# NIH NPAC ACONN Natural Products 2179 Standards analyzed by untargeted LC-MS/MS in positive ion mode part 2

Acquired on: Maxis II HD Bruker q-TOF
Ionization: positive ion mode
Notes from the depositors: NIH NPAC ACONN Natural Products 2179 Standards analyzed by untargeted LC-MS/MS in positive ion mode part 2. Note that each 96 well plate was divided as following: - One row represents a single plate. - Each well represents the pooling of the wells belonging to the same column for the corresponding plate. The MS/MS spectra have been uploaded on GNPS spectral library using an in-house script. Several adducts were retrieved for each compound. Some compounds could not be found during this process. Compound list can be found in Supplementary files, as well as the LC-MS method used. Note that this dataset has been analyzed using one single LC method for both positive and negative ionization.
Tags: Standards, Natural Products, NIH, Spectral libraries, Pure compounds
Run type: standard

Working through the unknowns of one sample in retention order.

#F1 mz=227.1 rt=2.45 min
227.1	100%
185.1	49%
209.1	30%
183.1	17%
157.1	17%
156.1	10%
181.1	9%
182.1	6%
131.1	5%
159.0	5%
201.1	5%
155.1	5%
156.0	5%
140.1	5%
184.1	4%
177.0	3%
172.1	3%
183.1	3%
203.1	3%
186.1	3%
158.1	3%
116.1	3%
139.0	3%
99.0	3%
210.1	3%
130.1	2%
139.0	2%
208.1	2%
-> Ion C13H11N2O2+, likely [M+H]+ of C13H10N2O2; structure open. Confidence 0.86.
Ranked candidates for C13H10N2O2 [M+H]+: 1-Acetyl-8-hydroxy-beta-carboline, CC(=O)c1nccc2c1[nH]c1c(O)cccc12: 0.22; 1-(7-hydroxy-9H-pyrido[3,4-b]indol-1-yl)ethanone, CC(=O)c1nccc2c1[nH]c1cc(O)ccc12: 0.07; something else: 0.71

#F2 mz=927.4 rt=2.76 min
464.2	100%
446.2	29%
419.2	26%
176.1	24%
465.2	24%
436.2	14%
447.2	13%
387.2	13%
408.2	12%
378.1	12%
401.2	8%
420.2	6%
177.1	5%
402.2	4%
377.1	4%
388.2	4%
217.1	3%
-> Tentative composition C43H68NaO20+. Another ion of the same compound would help confirm this. Confidence 0.59.

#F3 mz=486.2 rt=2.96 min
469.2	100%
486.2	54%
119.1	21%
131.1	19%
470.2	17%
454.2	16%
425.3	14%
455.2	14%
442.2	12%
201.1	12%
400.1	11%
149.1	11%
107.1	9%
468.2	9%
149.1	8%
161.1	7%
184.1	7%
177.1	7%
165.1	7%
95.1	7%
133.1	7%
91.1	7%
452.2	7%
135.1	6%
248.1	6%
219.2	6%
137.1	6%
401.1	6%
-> [M+Na]+ of C26H29N3O5; a weak lead is Notoamide U, CC1(C)C=Cc2c(ccc3c2[N+]([O-])=C2C3(O)CC34NC(=O)C5(CCCN5C3=O)CC4C2(C)C)O1 or something close to it. Confidence 0.54.
Ranked candidates for C26H29N3O5 [M+Na]+: Notoamide U, CC1(C)C=Cc2c(ccc3c2[N+]([O-])=C2C3(O)CC34NC(=O)C5(CCCN5C3=O)CC4C2(C)C)O1: 0.54; Notoamide A, CC1(C)C=Cc2c(ccc3c2N(O)C(=O)C32CC34N=C(O)C5(CCCN5C3=O)CC4C2(C)C)O1: 0.06; something else: 0.40

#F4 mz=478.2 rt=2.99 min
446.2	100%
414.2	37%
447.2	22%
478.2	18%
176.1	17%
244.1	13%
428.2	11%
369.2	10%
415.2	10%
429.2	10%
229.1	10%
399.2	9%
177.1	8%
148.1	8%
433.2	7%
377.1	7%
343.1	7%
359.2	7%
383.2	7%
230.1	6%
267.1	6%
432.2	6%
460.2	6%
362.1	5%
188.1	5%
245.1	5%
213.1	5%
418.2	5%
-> Ion C27H32N3O5+, likely [M+H]+ of C27H31N3O5; structure open. This scan alone may not settle the call. Confidence 0.90.
Ranked candidates for C27H31N3O5 [M+H]+: COc1cc2c(c3c1OC(C)(C)C=C3)NC(=O)C21CC23NC(=O)C4(CCCN4C2=O)CC3C1(C)C (in silico): 0.12; CN1C(=O)C23CCC(=O)N2CC12CC1(C(=O)Nc4c1ccc1c4OC=CC(C)(C)O1)C(C)(C)C2C3: 0.05; CC1CC23CC4C(CN2C1=O)(CC1(C(=O)Nc2c1cc(O)c1c2C=CC(C)(C)O1)C4(C)C)NC3=O (in silico): 0.03; CN1C(=O)C23CCCN2C(=O)C12CC1(C(=O)Nc4c1ccc1c4OC=CC(C)(C)O1)C(C)(C)C2C3: 0.03; something else: 0.77

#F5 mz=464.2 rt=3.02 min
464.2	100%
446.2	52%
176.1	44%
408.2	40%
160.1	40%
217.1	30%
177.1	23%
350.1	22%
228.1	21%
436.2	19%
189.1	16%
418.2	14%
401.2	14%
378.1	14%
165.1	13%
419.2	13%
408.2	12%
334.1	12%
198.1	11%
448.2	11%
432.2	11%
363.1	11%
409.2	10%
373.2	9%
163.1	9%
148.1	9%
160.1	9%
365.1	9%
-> Ion C26H30N3O5+, likely [M+H]+ of C26H29N3O5; structure open. Confidence 0.87.
Ranked candidates for C26H29N3O5 [M+H]+: Notoamide U, CC1(C)C=Cc2c(ccc3c2[N+]([O-])=C2C3(O)CC34NC(=O)C5(CCCN5C3=O)CC4C2(C)C)O1: 0.25; something else: 0.75

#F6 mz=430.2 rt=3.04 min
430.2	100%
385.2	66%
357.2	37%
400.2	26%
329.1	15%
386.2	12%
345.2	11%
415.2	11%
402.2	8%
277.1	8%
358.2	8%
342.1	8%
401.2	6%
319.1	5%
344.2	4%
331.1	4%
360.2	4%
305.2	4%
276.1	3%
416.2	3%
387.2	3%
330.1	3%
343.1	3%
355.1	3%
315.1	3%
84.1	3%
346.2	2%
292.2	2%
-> Tentative composition C26H28N3O3+. Another ion of the same compound would help confirm this. Confidence 0.89.

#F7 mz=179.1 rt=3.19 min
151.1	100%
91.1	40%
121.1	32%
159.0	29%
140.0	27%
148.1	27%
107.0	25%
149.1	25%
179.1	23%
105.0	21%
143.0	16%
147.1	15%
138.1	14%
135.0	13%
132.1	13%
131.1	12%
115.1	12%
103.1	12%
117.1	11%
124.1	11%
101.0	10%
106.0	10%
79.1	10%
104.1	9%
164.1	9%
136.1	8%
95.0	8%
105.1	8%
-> Ion C11H15O2+, likely [M+H]+ of C11H14O2; structure open. Confidence 0.71.
Ranked candidates for C11H14O2 [M+H]+: Methyl isoeugenol, CC=Cc1ccc(OC)c(OC)c1: 0.46; something else: 0.54

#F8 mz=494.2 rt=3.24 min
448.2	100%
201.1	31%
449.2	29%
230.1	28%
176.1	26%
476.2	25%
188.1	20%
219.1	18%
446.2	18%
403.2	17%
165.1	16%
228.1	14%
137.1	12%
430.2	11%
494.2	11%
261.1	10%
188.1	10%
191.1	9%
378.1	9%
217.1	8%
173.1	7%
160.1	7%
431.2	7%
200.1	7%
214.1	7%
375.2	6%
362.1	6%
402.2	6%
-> Tentative composition C27H32N3O6+. Confidence 0.77.
Ranked candidates for C27H31N3O6 [M+H]+: Taichunamide C, CC1(C)C=Cc2c(ccc3c2N2COOC24C3(O)CC23NC(=O)C5(CCCN5C2=O)CC3C4(C)C)O1: 0.32; something else: 0.68

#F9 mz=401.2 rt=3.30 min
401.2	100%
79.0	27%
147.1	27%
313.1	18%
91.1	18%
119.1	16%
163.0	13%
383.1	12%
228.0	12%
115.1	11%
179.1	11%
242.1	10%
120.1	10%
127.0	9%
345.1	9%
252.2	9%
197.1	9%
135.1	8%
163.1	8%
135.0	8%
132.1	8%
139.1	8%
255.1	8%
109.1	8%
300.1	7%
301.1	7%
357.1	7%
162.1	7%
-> Tentative composition C20H26NaO7+. Another ion of the same compound would help confirm this.

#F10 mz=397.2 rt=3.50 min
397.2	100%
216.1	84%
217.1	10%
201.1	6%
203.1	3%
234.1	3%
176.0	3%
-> Likely C=CCc1cc(OC)c(OC(C)C(O)c2ccc(O)c(OC)c2)c(OC)c1 (C21H26O6, [M+Na]+). Confidence 0.77.
Ranked candidates for C21H26O6 [M+Na]+: C=CCc1cc(OC)c(OC(C)C(O)c2ccc(O)c(OC)c2)c(OC)c1: 0.77; something else: 0.23

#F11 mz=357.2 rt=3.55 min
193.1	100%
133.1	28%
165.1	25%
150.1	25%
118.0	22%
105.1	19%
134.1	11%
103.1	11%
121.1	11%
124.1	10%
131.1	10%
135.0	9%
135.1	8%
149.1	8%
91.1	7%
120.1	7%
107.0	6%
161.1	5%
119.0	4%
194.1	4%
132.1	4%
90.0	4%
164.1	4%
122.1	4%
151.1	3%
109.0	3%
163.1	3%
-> Tentatively C=CCc1cc(OC)c(OC(C)C(O)c2ccc(O)c(OC)c2)c(OC)c1 (C21H26O6, [M+H-H2O]+). Confidence 0.66.
Ranked candidates for C21H26O6 [M+H-H2O]+: C=CCc1cc(OC)c(OC(C)C(O)c2ccc(O)c(OC)c2)c(OC)c1: 0.66; something else: 0.34

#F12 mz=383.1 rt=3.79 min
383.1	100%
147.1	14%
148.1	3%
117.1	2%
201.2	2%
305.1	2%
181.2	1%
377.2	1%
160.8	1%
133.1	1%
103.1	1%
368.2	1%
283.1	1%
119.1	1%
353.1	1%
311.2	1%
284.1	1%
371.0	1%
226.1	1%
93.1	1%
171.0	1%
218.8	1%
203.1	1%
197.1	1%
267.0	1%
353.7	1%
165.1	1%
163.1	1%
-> Tentative composition C22H23O6+. This scan alone may not settle the call. Confidence 0.67.
Ranked candidates for C22H22O6 [M+H]+: Glycyrin, COc1cc2oc(=O)c(-c3ccc(O)cc3O)cc2c(OC)c1CC=C(C)C: 0.23; something else: 0.77

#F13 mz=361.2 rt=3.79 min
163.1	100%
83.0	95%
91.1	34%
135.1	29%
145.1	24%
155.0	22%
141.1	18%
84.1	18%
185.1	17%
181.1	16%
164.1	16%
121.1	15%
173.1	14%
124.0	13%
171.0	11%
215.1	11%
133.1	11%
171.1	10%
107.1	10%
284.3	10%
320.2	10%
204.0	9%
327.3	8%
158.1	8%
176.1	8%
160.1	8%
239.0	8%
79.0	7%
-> Tentative composition C20H25O6+. Confidence 0.81.

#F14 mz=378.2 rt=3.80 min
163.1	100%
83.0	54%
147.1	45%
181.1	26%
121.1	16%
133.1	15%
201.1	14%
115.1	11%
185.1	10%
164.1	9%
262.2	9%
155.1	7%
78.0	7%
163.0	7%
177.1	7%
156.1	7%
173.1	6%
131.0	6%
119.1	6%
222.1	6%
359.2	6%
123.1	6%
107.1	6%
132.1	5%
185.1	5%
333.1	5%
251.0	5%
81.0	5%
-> Tentative composition C20H28NO6+. Another ion of the same compound would help confirm this. Confidence 0.78.

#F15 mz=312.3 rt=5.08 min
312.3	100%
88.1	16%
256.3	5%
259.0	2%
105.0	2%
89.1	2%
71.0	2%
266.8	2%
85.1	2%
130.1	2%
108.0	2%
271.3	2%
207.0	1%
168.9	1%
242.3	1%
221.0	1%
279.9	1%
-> Tentative composition C20H42NO+. This scan alone may not settle the call. Confidence 0.78.

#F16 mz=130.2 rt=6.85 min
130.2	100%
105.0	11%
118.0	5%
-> Tentative composition C8H20N+. This scan alone may not settle the call.

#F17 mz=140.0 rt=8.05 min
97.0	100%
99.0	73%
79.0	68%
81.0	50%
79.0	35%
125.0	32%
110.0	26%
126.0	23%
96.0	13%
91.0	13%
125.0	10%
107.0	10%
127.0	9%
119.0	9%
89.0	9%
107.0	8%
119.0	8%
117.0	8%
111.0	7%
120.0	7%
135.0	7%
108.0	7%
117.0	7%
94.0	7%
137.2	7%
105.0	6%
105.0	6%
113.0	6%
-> Tentative composition C2H7NO4P+.
